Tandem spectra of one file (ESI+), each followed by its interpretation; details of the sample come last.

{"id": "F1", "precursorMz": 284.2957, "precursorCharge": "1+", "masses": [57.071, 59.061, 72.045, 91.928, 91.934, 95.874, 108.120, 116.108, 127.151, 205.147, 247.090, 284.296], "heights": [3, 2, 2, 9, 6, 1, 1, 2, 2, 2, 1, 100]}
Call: Ion formula C18H38NO+; adduct and structure open. May be an in-source fragment. RT 6.2 min.

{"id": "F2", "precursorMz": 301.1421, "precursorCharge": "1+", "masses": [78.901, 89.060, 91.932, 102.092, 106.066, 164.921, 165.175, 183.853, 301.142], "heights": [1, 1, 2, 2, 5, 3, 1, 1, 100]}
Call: Fragments with one fitting formula: 106.066 C7H8N+, 89.060 C4H9O2+. RT 6.2 min.

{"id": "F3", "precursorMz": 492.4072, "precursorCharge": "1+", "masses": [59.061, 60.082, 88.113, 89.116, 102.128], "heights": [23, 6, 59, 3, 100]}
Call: Ion formula probably C30H54NO4+. RT 6.3 min.
Peak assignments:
  60.082 C3H10N+
  88.113 C5H14N+
  102.128 C6H16N+

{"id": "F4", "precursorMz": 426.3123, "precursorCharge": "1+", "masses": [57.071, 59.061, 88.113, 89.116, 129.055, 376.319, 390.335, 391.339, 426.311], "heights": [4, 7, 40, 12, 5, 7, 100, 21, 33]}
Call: Fragments with one fitting formula: 88.113 C5H14N+, 59.061 C2H7N2+. RT 6.3 min.

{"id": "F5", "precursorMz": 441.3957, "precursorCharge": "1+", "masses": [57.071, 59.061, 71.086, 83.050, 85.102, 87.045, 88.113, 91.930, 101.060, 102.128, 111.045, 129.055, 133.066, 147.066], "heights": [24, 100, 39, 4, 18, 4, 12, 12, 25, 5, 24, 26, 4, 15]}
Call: Likely formula C27H52O4 ([M+H]+, ion C27H53O4+). Likely class: Fatty Acyls. RT 6.3 min.
Peak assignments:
  57.071 C4H9+
  71.086 C5H11+
  85.102 C6H13+
  101.060 C5H9O2+
  111.045 C6H7O2+
  129.055 C6H9O3+
  147.066 C6H11O4+
Possible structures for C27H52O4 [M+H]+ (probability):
  CCCCCCCCCCCCCOC(=O)CCCCC(=O)OCCCCCCCC (in silico), p=14%
  other, p=86%

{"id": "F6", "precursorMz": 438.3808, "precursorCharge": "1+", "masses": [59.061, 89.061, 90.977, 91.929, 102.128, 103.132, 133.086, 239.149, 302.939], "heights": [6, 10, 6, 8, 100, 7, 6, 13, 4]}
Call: Ion formula probably C23H52NO6+. Likely class: Organooxygen compounds. RT 6.3 min.
Peak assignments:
  239.149 C10H23O6+

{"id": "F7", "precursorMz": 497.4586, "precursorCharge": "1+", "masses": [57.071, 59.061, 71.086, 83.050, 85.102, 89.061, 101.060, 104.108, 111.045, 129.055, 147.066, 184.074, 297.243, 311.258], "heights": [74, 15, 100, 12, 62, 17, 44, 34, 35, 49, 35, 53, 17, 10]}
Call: Fragments with one fitting formula: 104.108 C5H14NO+, 89.061 C4H9O2+, 85.102 C6H13+, 71.086 C5H11+, 59.061 C2H7N2+, 57.071 C4H9+. RT 6.3 min.

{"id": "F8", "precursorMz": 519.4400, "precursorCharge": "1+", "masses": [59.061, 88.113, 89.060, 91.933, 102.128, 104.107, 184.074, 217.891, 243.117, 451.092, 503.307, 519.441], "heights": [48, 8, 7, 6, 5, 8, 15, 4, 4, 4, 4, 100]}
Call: Fragments with one fitting formula: 104.107 C5H14NO+, 102.128 C6H16N+, 89.060 C4H9O2+, 88.113 C5H14N+, 59.061 C2H7N2+. RT 6.3 min.

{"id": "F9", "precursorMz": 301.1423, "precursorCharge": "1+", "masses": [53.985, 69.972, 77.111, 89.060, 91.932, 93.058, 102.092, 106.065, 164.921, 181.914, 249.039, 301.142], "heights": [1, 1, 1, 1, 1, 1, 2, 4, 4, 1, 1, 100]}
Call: Fragments with one fitting formula: 106.065 C7H8N+, 89.060 C4H9O2+. RT 6.4 min.

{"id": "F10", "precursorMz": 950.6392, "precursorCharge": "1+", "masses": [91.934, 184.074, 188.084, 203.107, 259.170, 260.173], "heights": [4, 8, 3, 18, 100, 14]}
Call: Ion formula probably C56H88NO11+. RT 6.4 min.
Peak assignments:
  203.107 C13H15O2+
  259.170 C17H23O2+

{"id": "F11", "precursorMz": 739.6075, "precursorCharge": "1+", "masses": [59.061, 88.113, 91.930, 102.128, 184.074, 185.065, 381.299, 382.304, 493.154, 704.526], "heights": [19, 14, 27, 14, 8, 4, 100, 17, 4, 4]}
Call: Ion formula probably C42H84NaO8+. RT 6.4 min.
Peak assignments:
  381.299 C21H42NaO4+

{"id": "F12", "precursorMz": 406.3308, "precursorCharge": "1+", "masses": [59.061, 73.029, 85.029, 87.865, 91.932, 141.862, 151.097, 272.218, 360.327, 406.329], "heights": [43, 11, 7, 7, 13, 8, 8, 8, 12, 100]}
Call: Neutral losses: CH2O2 to 360.327. Fragments with one fitting formula: 85.029 C4H5O2+, 73.029 C3H5O2+, 59.061 C2H7N2+. RT 6.4 min.

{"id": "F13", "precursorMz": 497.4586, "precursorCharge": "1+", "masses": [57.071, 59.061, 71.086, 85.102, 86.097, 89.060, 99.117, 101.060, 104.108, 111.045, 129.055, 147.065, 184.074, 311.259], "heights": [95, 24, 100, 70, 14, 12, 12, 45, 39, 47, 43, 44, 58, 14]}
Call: Fragments with one fitting formula: 104.108 C5H14NO+, 99.117 C7H15+, 89.060 C4H9O2+, 86.097 C5H12N+, 85.102 C6H13+, 71.086 C5H11+, 59.061 C2H7N2+, 57.071 C4H9+. RT 6.5 min.

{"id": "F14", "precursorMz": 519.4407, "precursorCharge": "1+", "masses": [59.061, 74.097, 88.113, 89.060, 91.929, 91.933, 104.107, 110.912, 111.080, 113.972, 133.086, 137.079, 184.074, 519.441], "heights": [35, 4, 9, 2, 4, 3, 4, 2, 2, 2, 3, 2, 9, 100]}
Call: Ion formula C31H60NaO4+; adduct and structure open. Another ion of the same compound would help confirm this. RT 6.5 min.

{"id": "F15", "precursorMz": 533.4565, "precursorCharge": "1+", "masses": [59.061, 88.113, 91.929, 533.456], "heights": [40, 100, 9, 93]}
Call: Ion formula C32H62NaO4+; adduct and structure open. Another ion of the same compound would help confirm this. Much of the strong signal is not assigned to this ion. RT 6.5 min.

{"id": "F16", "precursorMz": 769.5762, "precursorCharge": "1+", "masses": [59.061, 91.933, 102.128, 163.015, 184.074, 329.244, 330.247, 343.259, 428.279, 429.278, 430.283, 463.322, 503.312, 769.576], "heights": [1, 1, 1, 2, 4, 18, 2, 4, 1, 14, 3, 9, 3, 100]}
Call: Fragments with one fitting formula: 102.128 C6H16N+, 59.061 C2H7N2+. RT 6.6 min.

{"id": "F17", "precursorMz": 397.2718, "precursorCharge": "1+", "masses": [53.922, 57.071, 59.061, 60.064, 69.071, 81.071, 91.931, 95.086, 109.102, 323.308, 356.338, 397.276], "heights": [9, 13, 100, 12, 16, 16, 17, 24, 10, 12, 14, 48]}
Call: Ion formula C21H42KO4+; adduct and structure open. Another ion of the same compound would help confirm this. Much of the strong signal is not assigned to this ion. RT 6.6 min.

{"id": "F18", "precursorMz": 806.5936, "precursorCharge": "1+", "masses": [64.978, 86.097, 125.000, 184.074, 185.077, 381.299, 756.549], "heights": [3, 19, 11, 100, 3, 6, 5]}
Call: Tentatively the lipid PC 35:1;O2 (C43H84NO10P, [M+H]+). RT 6.6 min.
Peak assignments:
  86.097 C5H12N+
  125.000 C2H6O4P+
  184.074 C5H15NO4P+

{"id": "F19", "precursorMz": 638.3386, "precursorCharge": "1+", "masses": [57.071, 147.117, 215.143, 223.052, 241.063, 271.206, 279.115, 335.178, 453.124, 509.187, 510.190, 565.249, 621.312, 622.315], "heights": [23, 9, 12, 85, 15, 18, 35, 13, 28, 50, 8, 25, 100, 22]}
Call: Tentatively CC(C)(C)c1ccc(OP2OCC3(CO2)COP(=O)(Oc2ccc(C(C)(C)C)cc2C(C)(C)C)OC3)c(C(C)(C)C)c1 (C33H50O7P2, [M+NH4]+). RT 6.7 min.
Peak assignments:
  57.071 C4H9+
  147.117 C11H15+
  215.143 C15H19O+
  241.063 C11H14O4P+
  271.206 C19H27O+
  453.124 C21H27O7P2+
  509.187 C25H35O7P2+
  565.249 C29H43O7P2+ (loss of C4H11N)
  621.312 C33H51O7P2+ (loss of NH3)
Possible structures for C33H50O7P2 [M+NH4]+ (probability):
  CC(C)(C)c1ccc(OP2OCC3(CO2)COP(=O)(Oc2ccc(C(C)(C)C)cc2C(C)(C)C)OC3)c(C(C)(C)C)c1, p=55%
  other, p=45%

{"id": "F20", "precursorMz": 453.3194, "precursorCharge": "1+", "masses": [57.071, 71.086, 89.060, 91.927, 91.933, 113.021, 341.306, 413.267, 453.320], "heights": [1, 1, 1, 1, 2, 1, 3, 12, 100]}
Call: Ion formula probably C24H46NaO6+. RT 6.7 min.

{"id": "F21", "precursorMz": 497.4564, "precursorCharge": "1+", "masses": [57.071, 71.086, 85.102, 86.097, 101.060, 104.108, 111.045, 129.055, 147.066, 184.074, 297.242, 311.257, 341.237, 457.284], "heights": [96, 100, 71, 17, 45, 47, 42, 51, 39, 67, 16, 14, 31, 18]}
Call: Fragments with one fitting formula: 104.108 C5H14NO+, 86.097 C5H12N+, 85.102 C6H13+, 71.086 C5H11+, 57.071 C4H9+. RT 6.8 min.

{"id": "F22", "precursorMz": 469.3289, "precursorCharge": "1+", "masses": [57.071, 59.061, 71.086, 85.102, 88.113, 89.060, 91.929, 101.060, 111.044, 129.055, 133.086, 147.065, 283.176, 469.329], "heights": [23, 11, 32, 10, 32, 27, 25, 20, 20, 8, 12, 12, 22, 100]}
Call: Ion formula probably C28H46NaO4+. Another ion of the same compound would help confirm this. RT 6.8 min.
Peak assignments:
  57.071 C4H9+
  71.086 C5H11+
  85.102 C6H13+
  101.060 C5H9O2+
  111.044 C6H7O2+
  129.055 C6H9O3+
  147.065 C6H11O4+
  469.329 C28H46NaO4+ precursor

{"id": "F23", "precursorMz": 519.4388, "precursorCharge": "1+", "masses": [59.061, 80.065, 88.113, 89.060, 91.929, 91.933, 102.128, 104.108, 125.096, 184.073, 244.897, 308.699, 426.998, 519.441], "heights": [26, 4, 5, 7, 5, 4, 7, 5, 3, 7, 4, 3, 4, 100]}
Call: Ion formula C31H60NaO4+; adduct and structure open. Another ion of the same compound would help confirm this. RT 6.9 min.

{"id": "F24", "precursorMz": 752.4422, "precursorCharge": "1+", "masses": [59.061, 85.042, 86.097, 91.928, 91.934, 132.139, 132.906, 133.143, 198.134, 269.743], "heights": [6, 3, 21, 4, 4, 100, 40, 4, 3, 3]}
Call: Fragments with one fitting formula: 132.139 C7H18NO+, 86.097 C5H12N+, 59.061 C2H7N2+. RT 6.9 min.

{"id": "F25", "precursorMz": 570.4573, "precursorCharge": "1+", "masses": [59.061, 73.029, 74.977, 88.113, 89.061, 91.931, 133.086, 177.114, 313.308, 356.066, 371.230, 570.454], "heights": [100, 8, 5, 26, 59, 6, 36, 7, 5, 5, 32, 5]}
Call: Ion formula probably C29H64NO9+. This spectrum alone may not be enough to confirm it. RT 6.9 min.
Peak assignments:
  73.029 C3H5O2+
  89.061 C4H9O2+
  133.086 C6H13O3+
  177.114 C8H17O4+
  371.230 C16H35O9+

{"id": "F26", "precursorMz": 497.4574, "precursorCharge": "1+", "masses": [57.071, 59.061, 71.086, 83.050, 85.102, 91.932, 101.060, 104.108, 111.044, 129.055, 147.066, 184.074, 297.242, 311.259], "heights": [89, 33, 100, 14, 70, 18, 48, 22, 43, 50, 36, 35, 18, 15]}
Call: Fragments with one fitting formula: 104.108 C5H14NO+, 85.102 C6H13+, 71.086 C5H11+, 59.061 C2H7N2+, 57.071 C4H9+. RT 6.9 min.

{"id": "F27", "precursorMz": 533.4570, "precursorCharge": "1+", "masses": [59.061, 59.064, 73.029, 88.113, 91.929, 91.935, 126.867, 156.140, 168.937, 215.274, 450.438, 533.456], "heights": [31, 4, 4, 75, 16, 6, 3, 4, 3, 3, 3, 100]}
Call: Ion formula C32H62NaO4+; adduct and structure open. Another ion of the same compound would help confirm this. Much of the strong signal is not assigned to this ion. RT 7.0 min.

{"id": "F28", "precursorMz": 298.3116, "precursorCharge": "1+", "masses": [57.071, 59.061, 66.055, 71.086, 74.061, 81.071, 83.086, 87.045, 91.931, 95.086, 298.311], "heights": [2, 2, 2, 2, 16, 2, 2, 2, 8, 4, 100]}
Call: Ion formula probably C19H40NO+. RT 7.0 min.
Peak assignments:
  57.071 C4H9+
  71.086 C5H11+
  74.061 C3H8NO+
  81.071 C6H9+
  83.086 C6H11+
  95.086 C7H11+
  298.311 C19H40NO+ precursor

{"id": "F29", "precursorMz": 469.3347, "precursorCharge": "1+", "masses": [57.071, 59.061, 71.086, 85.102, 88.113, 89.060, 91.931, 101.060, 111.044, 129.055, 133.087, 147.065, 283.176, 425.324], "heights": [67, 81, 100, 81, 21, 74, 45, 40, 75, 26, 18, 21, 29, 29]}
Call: Fragments with one fitting formula: 89.060 C4H9O2+, 88.113 C5H14N+, 85.102 C6H13+, 71.086 C5H11+, 59.061 C2H7N2+, 57.071 C4H9+. RT 7.0 min.

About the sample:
Species: Homo sapiens
Mass spectrometer: Q-Exactive
Preparation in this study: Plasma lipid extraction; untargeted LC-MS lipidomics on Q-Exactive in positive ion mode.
Material: plasma
Clinical group: normal control
Method: positive mode LC-MS, Q-Exactive
Data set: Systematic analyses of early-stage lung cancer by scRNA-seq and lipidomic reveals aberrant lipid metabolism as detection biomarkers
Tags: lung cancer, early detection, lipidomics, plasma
